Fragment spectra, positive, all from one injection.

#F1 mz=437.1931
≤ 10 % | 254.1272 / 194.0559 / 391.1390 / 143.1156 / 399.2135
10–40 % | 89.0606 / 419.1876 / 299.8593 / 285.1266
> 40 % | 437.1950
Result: Best ion formula, uncertain: C24H30NaO6+. This scan alone may not settle the call. Confidence 0.88. Elutes at 154 s.
Peak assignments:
  254.1272 C15H19NaO2+•
  285.1266 C21H17O+
  437.1950 C24H30NaO6+ (precursor)

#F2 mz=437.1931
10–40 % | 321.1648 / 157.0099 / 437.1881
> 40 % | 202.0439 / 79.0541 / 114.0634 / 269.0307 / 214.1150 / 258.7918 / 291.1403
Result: Best ion formula, uncertain: C24H30NaO6+. This scan alone may not settle the call. Elutes at 154 s.

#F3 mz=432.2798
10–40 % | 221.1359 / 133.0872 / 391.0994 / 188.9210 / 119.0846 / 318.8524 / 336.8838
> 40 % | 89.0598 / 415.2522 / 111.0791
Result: Best ion formula, uncertain: C18H42NO10+. This scan alone may not settle the call. Elutes at 154 s.

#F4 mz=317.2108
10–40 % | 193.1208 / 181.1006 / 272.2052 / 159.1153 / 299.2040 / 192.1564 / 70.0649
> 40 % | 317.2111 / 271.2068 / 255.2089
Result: By mass alone: 70.0649 C4H8N+. Elutes at 155 s.

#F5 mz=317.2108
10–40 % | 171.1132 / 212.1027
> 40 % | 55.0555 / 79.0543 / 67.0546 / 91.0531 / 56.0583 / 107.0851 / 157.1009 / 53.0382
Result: Ion formula C20H29O3+; adduct and structure open. Confidence 1.00. Elutes at 155 s.
Peak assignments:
  53.0382 C4H5+
  67.0546 C5H7+
  79.0543 C6H7+
  107.0851 C8H11+
  157.1009 C12H13+

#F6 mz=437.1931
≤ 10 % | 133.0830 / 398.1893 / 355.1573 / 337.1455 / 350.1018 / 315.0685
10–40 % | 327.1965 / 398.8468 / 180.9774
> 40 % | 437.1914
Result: Best ion formula, uncertain: C24H30NaO6+. This scan alone may not settle the call. Elutes at 156 s.

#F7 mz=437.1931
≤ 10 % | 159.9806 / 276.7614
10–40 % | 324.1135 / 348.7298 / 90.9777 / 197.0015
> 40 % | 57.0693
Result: Best ion formula, uncertain: C24H30NaO6+. This scan alone may not settle the call. Confidence 0.72. Elutes at 156 s.
Structure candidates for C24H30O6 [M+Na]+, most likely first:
  Eplerenone, COC(=O)C1CC2=CC(=O)CCC2(C)C23OC2CC2(C)C(CCC24CCC(=O)O4)C13 (0.12)
  something else (0.88)
Peak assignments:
  57.0693 C4H9+

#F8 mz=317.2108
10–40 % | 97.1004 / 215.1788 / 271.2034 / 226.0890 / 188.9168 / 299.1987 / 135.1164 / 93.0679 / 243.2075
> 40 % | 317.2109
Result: Ion C20H29O3+, likely [M+H]+ of C20H28O3; structure open. Elutes at 156 s.

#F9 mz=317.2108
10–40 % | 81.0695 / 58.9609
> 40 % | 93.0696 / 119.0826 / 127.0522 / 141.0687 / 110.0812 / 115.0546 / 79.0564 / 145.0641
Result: Ion C20H29O3+, likely [M+H]+ of C20H28O3; structure open. Some main peaks are unassigned, so the spectrum may be mixed. Elutes at 157 s.

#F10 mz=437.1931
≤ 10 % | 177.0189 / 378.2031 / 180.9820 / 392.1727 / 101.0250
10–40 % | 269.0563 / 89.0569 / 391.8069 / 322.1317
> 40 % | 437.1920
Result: Best ion formula, uncertain: C24H30NaO6+. This scan alone may not settle the call. Elutes at 157 s.

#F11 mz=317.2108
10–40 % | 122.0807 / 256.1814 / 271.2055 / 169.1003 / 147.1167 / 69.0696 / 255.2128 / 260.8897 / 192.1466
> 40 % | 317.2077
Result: Neutral losses: CH2O2 to 271.2055. By mass alone: 169.1003 C13H13+, 147.1167 C11H15+, 69.0696 C5H9+. Elutes at 158 s.

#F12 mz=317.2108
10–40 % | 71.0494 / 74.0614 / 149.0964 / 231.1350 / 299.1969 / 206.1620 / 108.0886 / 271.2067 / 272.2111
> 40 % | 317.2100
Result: Ion formula C20H29O3+; adduct and structure open. Elutes at 158 s.

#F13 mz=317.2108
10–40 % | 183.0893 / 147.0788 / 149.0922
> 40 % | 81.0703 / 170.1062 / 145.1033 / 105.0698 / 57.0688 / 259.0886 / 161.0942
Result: Ion formula C20H29O3+; adduct and structure open. Some main peaks are unassigned, so the spectrum may be mixed. Elutes at 159 s.

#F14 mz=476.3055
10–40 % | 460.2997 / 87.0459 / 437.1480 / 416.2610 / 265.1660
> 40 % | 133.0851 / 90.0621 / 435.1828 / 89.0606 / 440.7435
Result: [M+NH4]+ of C20H42O11, probably decaethylene glycol, OCCOCCOCCOCCOCCOCCOCCOCCOCCOCCO. Some main peaks are unassigned, so the spectrum may be mixed. Elutes at 159 s.

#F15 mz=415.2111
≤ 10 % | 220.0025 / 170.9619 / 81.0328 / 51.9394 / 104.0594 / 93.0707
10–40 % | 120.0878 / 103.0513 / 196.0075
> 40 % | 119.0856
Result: Best ion formula, uncertain: C24H31O6+. Confidence 0.88. Elutes at 160 s.
Structure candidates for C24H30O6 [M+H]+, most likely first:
  Austinoneol, C=C1C2(C)CC3=C(C)C4(C=CC(=O)OC4(C)C)CCC3(C)C1(C(=O)OC)C(=O)C2O (0.10)
  something else (0.90)
Peak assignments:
  81.0328 C5H5O+
  93.0707 C7H9+
  119.0856 C9H11+

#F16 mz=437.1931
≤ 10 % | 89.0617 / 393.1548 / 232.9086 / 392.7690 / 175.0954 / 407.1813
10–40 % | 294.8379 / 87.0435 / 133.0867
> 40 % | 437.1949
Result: Ion formula C24H30NaO6+; adduct and structure open. This scan alone may not settle the call. Elutes at 160 s.

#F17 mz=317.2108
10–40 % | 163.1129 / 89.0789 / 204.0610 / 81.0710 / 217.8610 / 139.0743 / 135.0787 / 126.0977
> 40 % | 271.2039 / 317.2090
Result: Ion C20H29O3+, likely [M+H]+ of C20H28O3; structure open. Elutes at 161 s.

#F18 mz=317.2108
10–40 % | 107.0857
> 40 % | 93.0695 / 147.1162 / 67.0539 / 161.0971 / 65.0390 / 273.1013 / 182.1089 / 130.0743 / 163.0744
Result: Ion C20H29O3+, likely [M+H]+ of C20H28O3; structure open. Confidence 0.83. Elutes at 161 s.
Structure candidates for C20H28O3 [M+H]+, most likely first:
  Petasin, C=C(C)C1CC2(C)C(=CC1=O)CCC(OC(=O)C(C)=CC)C2C (0.46)
  hydroxyretinoate, CC(C=CC1=C(C)C(O)CCC1(C)C)=CC=CC(C)=CC(=O)O (0.12)
  C=CCC1CC2(C)C(=CC1=O)CCC(OC(=O)C(C)=CC)C2C (0.04)
  C=C(C)C1CC2(C)C(=CC1=O)CCC(OC(=O)C=C(C)C)C2C (0.04)
  something else (0.34)
Peak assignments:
  65.0390 C5H5+
  67.0539 C5H7+
  93.0695 C7H9+
  107.0857 C8H11+
  147.1162 C11H15+
  163.0744 C10H11O2+
  182.1089 C14H14+•

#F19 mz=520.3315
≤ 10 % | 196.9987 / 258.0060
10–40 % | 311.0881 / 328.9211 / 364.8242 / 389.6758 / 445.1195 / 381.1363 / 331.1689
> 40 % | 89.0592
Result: [M+NH4]+ of C22H46O12, probably undecaethylene glycol, OCCOCCOCCOCCOCCOCCOCCOCCOCCOCCOCCO. Some main peaks are unassigned, so the spectrum may be mixed. Elutes at 161 s.

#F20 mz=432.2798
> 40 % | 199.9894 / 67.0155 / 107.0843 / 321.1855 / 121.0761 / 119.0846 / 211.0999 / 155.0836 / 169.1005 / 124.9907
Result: Best ion formula, uncertain: C18H42NO10+. This scan alone may not settle the call. Some main peaks are unassigned, so the spectrum may be mixed. Elutes at 162 s.

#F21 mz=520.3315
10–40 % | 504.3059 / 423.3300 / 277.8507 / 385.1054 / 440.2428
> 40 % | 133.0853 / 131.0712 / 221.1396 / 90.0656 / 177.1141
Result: Best ion formula, uncertain: C22H50NO12+. Class: Organooxygen compounds. Confidence 0.78. Elutes at 163 s.
Peak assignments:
  131.0712 C6H11O3+
  133.0853 C6H13O3+
  177.1141 C11H15NO+•
  221.1396 C13H19NO2+•

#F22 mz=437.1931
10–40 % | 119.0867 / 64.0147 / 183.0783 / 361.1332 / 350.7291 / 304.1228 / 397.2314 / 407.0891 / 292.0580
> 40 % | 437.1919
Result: Best ion formula, uncertain: C24H30NaO6+. This scan alone may not settle the call. Elutes at 164 s.

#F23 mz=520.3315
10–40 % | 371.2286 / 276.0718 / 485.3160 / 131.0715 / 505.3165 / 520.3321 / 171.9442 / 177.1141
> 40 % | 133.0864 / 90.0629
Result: [M+NH4]+ of C22H46O12, probably undecaethylene glycol, OCCOCCOCCOCCOCCOCCOCCOCCOCCOCCOCCO. Class: Organooxygen compounds. Confidence 0.87. Elutes at 165 s.
Structure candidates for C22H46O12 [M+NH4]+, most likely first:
  undecaethylene glycol, OCCOCCOCCOCCOCCOCCOCCOCCOCCOCCOCCO (0.87)
  something else (0.13)
Peak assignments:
  133.0864 C6H13O3+
  177.1141 C11H15NO+•
  371.2286 C16H35O9+
  520.3321 C22H50NO12+ (precursor)

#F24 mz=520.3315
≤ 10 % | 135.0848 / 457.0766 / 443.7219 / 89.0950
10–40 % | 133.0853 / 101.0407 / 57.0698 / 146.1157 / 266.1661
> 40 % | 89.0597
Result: [M+NH4]+ of C22H46O12, probably undecaethylene glycol, OCCOCCOCCOCCOCCOCCOCCOCCOCCOCCOCCO. Confidence 0.83. Elutes at 165 s.
Structure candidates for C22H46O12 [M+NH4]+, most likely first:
  undecaethylene glycol, OCCOCCOCCOCCOCCOCCOCCOCCOCCOCCOCCO (0.83)
  something else (0.17)
Peak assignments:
  57.0698 C4H9+
  89.0597 C4H9O2+
  133.0853 C6H13O3+
  266.1661 C19H22O+•

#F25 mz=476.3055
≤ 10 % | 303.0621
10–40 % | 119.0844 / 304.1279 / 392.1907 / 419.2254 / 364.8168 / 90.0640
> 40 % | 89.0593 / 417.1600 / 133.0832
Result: [M+NH4]+ of C20H42O11, probably decaethylene glycol, OCCOCCOCCOCCOCCOCCOCCOCCOCCOCCO. Some main peaks are unassigned, so the spectrum may be mixed. Elutes at 165 s.

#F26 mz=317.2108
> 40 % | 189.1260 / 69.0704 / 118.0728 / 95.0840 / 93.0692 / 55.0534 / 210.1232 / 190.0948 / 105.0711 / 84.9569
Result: Ion formula C20H29O3+; adduct and structure open. Some main peaks are unassigned, so the spectrum may be mixed. Elutes at 166 s.

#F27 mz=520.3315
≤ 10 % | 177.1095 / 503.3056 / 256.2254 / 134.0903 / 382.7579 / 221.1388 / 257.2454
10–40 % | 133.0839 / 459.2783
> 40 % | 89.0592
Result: [M+NH4]+ of C22H46O12, probably undecaethylene glycol, OCCOCCOCCOCCOCCOCCOCCOCCOCCOCCOCCO. Class: Organooxygen compounds. Confidence 0.75. Elutes at 166 s.
Structure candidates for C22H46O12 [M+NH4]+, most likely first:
  undecaethylene glycol, OCCOCCOCCOCCOCCOCCOCCOCCOCCOCCOCCO (0.75)
  something else (0.25)
Peak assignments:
  89.0592 C4H9O2+
  221.1388 C10H21O5+
  459.2783 C20H43O11+ (C2H7NO lost)
  503.3056 C22H47O12+ (NH3 lost)

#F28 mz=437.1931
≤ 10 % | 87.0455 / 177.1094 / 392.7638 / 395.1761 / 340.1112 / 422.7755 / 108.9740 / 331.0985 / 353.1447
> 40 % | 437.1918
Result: Best ion formula, uncertain: C24H30NaO6+. This scan alone may not settle the call. Elutes at 167 s.

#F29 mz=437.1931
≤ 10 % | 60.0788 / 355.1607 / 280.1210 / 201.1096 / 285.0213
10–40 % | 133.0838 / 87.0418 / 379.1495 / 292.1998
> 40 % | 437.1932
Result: Best ion formula, uncertain: C24H30NaO6+. This scan alone may not settle the call. Elutes at 168 s.

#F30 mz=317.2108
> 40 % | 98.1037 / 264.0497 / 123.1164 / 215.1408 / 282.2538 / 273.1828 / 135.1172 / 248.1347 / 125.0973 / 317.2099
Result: Best ion formula, uncertain: C20H29O3+. Some main peaks are unassigned, so the spectrum may be mixed. Elutes at 168 s.

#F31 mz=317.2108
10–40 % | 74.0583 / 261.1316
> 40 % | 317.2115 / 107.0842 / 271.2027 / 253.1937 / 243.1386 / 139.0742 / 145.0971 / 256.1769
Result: Ion formula C20H29O3+; adduct and structure open. Elutes at 169 s.

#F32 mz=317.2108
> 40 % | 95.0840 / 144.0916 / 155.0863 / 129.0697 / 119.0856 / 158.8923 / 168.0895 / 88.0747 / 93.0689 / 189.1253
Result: Best ion formula, uncertain: C20H29O3+. Some main peaks are unassigned, so the spectrum may be mixed. Elutes at 169 s.

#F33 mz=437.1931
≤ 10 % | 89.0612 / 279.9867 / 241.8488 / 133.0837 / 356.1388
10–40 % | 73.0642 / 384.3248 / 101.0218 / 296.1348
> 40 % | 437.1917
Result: Best ion formula, uncertain: C24H30NaO6+. This scan alone may not settle the call. Elutes at 169 s.

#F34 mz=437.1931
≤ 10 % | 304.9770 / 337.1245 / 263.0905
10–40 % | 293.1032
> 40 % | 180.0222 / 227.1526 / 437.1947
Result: Best ion formula, uncertain: C24H30NaO6+. This scan alone may not settle the call. Elutes at 170 s.

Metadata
Organism: Tunicata
MS platform: 6545 Q-TOF LC/MS
Preparation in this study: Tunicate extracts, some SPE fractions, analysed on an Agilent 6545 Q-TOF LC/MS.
Material: tunicate
Method: Agilent 6545 Q-TOF LC/MS
Data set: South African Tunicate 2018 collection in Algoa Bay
